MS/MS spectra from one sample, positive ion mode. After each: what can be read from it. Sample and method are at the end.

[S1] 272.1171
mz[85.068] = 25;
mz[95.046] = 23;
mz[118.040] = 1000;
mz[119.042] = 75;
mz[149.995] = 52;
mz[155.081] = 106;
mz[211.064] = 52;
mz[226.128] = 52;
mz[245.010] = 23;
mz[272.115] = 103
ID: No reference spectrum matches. Formula: undetermined. It comes off at 4.2 min.

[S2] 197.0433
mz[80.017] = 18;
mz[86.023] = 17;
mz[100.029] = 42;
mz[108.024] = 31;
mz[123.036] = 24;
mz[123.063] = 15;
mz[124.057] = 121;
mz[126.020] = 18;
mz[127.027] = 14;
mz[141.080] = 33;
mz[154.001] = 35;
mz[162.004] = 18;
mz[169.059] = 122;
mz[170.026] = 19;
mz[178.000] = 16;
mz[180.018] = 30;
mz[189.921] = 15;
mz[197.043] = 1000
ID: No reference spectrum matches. Formula: undetermined. Losses from the precursor: H2O + NH3 to 162.004. Low-mass fragments fit 86.023 C3H4NO2+. It comes off at 3.4 min.

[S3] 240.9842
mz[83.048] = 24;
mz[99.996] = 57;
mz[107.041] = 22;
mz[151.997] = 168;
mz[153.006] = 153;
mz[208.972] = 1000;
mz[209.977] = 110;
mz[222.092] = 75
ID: Likely inorganic or metal-containing ion. This scan alone may not settle the call. It comes off at 3.6 min.

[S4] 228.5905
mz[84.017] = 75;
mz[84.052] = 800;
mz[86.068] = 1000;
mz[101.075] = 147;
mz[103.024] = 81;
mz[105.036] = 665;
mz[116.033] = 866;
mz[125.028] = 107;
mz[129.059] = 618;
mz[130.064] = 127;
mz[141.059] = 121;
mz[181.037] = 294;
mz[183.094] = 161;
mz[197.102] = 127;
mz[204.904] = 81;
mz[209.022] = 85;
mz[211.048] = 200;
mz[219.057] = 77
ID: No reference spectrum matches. Formula: undetermined. It comes off at 5.2 min.

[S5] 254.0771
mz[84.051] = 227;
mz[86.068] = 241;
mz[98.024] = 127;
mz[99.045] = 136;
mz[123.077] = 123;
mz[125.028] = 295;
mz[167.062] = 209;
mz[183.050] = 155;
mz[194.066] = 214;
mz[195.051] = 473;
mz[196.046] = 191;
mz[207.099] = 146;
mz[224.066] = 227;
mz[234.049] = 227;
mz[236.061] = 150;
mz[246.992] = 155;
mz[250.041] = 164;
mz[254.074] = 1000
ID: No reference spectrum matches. Formula: undetermined. Losses from the precursor: CH2O to 224.066. Low-mass fragments fit 99.045 C5H7O2+, 98.024 C4H4NO2+. It comes off at 5.0 min.

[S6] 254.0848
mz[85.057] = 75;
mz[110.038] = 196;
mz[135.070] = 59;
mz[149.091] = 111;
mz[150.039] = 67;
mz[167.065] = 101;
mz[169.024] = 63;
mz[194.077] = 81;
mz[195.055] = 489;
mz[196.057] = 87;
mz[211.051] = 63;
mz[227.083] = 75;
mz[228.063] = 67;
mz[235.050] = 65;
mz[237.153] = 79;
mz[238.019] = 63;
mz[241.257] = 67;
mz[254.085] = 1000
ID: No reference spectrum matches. Formula: undetermined. Low-mass fragments fit 149.091 C5H13N2O3+. It comes off at 5.5 min.

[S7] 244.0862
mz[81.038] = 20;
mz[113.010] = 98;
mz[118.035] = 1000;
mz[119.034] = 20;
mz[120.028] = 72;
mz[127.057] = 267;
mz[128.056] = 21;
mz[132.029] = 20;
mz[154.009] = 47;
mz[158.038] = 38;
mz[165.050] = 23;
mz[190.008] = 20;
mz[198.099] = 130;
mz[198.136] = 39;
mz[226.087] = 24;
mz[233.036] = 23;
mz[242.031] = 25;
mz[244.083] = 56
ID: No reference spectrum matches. Formula: undetermined. It comes off at 3.5 min.

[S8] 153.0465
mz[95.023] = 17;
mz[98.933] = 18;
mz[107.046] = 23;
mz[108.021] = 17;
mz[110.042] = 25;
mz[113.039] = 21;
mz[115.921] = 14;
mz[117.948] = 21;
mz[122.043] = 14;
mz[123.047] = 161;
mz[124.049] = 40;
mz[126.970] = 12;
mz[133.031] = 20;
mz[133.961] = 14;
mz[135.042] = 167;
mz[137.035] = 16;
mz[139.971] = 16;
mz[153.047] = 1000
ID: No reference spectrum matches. Formula: undetermined. Losses from the precursor: HNCO to 110.042. It comes off at 4.5 min.

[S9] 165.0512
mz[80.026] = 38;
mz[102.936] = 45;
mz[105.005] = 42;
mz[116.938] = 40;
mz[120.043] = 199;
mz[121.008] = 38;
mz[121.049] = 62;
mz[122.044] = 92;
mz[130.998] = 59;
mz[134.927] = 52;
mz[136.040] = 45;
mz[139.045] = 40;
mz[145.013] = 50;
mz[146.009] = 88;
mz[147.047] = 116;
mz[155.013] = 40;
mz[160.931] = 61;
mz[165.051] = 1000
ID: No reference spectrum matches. Formula: undetermined. Losses from the precursor: HNCO to 122.044. It comes off at 5.4 min.

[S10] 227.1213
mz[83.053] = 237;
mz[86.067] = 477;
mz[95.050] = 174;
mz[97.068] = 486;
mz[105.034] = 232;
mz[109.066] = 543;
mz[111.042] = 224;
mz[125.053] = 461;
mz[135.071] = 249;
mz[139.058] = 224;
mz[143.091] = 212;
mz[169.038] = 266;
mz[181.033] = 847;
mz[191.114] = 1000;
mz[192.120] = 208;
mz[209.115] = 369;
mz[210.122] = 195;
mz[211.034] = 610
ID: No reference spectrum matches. Formula: undetermined. Low-mass fragments fit 109.066 C7H9O+. It comes off at 4.7 min.

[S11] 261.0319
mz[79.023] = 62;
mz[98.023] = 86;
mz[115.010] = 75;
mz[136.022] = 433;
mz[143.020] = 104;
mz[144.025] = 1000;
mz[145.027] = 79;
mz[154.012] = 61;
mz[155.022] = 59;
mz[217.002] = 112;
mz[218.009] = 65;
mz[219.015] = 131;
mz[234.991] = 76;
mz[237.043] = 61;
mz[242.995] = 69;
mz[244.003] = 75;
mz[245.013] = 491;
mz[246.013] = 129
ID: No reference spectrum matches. Tentative formulas, best first: C10H8F3N2OS+, score 0.68. If right, neutral C10H7F3N2OS, [M+H]+. If C10H8F3N2OS+: peaks explained: 244.003 C10H5F3NOS+, 217.002 C8H4F3N2S+. It comes off at 4.2 min.

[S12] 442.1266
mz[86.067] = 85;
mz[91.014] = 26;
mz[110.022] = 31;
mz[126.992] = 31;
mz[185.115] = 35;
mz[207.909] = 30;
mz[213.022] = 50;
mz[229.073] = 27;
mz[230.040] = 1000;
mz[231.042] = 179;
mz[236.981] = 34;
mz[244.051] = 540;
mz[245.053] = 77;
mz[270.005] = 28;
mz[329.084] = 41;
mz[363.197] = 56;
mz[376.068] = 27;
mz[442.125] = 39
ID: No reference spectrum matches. Tentative formulas, best first: C18H24N3O8S+, score 0.09. It comes off at 5.3 min.

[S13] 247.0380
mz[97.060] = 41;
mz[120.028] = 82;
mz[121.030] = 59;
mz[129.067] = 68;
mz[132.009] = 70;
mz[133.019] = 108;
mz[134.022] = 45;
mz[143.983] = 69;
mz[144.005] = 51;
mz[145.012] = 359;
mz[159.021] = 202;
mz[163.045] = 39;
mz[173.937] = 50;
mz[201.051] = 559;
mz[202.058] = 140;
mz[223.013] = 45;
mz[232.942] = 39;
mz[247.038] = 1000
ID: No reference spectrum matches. Tentative formulas, best first: C8H11N2O5S+, score 0.38. It comes off at 3.5 min.

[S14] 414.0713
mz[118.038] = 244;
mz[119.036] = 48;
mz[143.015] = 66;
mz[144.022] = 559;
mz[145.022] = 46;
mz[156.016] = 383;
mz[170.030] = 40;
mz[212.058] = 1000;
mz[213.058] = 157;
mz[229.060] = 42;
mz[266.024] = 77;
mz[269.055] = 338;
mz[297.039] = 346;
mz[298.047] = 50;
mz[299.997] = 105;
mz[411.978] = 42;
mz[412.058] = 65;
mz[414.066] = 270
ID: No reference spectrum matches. Formula: undetermined. It comes off at 3.8 min.

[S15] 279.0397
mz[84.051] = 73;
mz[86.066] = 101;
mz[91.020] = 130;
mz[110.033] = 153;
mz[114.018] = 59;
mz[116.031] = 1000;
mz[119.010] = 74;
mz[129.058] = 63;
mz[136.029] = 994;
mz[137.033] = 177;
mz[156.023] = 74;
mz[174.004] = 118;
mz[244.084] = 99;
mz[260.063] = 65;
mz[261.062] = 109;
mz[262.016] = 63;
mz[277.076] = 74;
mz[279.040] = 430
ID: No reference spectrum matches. Tentative formulas, best first: C7H11N4O6S+, score 0.17. Low-mass fragments fit 114.018 C4H4NO3+, 110.033 C4H4N3O+. It comes off at 4.9 min.

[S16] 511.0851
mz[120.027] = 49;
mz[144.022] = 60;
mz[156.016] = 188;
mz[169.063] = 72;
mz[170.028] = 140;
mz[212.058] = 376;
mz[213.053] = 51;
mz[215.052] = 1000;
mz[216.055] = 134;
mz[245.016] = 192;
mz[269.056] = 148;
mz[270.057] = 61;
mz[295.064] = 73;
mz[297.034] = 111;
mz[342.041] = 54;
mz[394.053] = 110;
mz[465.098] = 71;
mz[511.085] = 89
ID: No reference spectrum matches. Tentative formulas, best first: C21H23N2O9S2+, score 0.14. It comes off at 3.9 min.

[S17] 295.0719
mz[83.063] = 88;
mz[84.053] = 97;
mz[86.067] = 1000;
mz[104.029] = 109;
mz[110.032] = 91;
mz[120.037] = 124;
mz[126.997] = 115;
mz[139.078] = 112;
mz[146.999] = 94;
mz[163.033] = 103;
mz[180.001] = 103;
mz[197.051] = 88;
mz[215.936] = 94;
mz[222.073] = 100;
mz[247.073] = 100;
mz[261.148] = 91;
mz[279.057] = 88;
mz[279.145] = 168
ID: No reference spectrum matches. Formula: undetermined. It comes off at 5.3 min.

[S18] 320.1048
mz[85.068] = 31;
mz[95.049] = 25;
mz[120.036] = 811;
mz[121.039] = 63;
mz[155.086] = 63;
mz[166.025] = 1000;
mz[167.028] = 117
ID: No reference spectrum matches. Tentative formulas, best first: C15H18N3O3S+, score 0.13. It comes off at 4.5 min.

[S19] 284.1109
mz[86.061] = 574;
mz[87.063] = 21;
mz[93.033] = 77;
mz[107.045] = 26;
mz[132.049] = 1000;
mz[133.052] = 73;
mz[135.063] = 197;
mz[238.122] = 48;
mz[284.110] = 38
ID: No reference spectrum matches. Tentative formulas, best first: C17H18NOS+, score 0.78. If right, neutral C17H17NOS, [M+H]+. If C17H18NOS+: fragment formulas: 238.122 C16H16NO+, 132.049 C5H10NOS+, 93.033 C6H5O+, 86.061 C4H8NO+. It comes off at 4.1 min.

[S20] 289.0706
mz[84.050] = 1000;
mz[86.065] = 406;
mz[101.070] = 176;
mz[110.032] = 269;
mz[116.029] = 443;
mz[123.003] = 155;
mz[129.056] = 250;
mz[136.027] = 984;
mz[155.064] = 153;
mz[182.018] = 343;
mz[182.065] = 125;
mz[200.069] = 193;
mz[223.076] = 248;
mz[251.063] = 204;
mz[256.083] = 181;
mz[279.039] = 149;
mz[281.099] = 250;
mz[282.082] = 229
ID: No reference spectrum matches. Formula: undetermined. Low-mass fragments fit 101.070 C4H9N2O+. It comes off at 4.8 min.

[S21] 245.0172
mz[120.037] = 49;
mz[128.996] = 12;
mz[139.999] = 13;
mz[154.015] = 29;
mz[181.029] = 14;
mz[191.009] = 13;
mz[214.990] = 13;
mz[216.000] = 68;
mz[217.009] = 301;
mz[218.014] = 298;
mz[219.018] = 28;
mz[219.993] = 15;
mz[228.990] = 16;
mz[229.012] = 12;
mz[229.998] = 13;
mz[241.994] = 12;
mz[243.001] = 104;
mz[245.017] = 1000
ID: Likely metal adduct ion. It comes off at 4.4 min.

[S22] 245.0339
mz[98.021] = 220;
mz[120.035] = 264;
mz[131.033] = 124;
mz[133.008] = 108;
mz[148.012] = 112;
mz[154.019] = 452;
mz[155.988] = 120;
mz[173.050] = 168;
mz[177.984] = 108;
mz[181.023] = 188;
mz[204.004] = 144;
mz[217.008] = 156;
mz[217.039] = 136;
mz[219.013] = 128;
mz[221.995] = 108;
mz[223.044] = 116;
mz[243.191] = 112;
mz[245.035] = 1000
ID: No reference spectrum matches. Tentative formulas, best first: C7H9N4O4S+, score 0.18. Losses from the precursor: CO to 217.039. It comes off at 4.2 min.

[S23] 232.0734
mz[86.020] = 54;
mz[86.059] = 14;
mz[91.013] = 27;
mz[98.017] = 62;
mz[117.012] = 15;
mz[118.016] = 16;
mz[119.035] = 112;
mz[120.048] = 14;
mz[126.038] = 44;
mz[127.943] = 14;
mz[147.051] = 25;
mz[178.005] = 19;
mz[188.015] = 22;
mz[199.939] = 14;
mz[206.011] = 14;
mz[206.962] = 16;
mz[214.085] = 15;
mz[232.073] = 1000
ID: Ion formula probably C11H15KNO2+. This ion alone may not settle the call. It comes off at 3.7 min.

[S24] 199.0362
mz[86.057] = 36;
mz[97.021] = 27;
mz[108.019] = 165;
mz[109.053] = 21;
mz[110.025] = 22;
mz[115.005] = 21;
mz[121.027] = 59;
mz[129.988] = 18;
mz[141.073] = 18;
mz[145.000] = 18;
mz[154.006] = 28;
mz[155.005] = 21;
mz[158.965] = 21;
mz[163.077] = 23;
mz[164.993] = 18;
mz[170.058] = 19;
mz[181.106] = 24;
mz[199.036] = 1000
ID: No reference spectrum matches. Tentative formulas, best first: C7H7N2O5+, score 0.21. It comes off at 3.4 min.

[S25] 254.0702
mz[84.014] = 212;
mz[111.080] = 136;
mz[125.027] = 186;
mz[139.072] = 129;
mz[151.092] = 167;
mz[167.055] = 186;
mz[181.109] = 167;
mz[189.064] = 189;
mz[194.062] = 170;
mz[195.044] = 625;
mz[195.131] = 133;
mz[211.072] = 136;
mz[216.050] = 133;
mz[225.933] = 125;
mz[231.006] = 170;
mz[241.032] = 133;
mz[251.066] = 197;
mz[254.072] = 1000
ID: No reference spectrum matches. Formula: undetermined. Losses from the precursor: C5H7NO3 to 125.027. It comes off at 4.6 min.

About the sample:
Study organism: Escherichia coli
MS platform: maXis 4G
Extract: solid-phase extraction, methanol eluate
Material: culture supernatant
Medium: tryptic soy broth
Data set: AMG Bloom Attack
Keywords: bacteria, cultures, bloom
Repository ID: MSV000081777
